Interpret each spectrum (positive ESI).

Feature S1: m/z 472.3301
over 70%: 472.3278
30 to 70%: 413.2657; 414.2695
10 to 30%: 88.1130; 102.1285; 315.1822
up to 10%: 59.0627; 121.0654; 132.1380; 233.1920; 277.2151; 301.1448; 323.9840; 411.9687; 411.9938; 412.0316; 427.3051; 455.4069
Low-mass fragments fit 132.1380 C7H18NO+, 121.0654 C8H9O+, 102.1285 C6H16N+, 88.1130 C5H14N+. Retention 926 s.

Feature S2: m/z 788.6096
over 70%: 788.6138 [precursor]
10 to 30%: 184.0731 [C5H15NO4P+]; 603.5311 [C39H71O4+]
up to 10%: 397.2921 [C23H41O5+]; 398.2951
C44H87NO8P+; most likely C44H86NO8P as [M+H]+. No structure assigned. Retention 1049 s.

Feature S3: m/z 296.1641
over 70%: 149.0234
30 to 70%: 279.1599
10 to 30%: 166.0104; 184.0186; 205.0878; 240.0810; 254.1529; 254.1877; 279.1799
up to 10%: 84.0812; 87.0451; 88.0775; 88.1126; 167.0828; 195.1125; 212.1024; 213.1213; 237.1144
Low-mass fragments fit 88.1126 C5H14N+, 87.0451 C4H7O2+, 84.0812 C5H10N+. Retention 1176 s.

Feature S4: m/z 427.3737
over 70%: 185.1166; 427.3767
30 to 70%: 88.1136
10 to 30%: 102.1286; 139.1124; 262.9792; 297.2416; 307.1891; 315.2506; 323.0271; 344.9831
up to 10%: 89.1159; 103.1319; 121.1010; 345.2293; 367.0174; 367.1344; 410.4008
Low-mass fragments fit 139.1124 C9H15O+, 121.1010 C9H13+, 102.1286 C6H16N+. Retention 882 s.

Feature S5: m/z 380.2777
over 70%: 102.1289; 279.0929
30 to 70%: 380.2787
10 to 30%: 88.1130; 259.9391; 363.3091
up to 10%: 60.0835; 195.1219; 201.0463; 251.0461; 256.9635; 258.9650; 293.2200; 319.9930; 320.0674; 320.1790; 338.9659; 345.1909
Low-mass fragments fit 102.1289 C6H16N+, 88.1130 C5H14N+. Retention 1051 s.

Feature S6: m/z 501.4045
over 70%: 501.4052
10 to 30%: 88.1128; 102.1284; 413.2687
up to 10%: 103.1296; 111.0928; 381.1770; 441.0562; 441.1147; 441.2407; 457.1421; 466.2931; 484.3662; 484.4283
Low-mass fragments fit 111.0928 C6H11N2+, 102.1284 C6H16N+, 88.1128 C5H14N+. Retention 1029 s.

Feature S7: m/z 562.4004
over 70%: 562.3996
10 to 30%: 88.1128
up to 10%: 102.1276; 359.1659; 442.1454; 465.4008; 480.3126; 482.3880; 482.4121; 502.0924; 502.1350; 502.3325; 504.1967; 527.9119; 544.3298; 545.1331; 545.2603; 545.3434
Low-mass fragments fit 102.1276 C6H16N+, 88.1128 C5H14N+. Retention 961 s.

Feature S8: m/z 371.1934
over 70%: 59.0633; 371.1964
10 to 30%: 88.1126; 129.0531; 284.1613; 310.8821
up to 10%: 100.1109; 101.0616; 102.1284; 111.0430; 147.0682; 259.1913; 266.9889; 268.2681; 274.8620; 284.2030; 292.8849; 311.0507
Low-mass fragments fit 102.1284 C6H16N+, 100.1109 C6H14N+, 88.1126 C5H14N+. Retention 1133 s.

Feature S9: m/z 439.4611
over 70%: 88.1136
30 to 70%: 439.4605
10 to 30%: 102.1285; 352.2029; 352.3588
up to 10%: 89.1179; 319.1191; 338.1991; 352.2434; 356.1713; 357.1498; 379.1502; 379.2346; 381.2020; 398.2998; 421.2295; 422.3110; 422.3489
Best ion formula, uncertain: C28H59N2O+. This scan alone may not settle the call. Retention 908 s.

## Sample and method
Run type: pooled QC
Data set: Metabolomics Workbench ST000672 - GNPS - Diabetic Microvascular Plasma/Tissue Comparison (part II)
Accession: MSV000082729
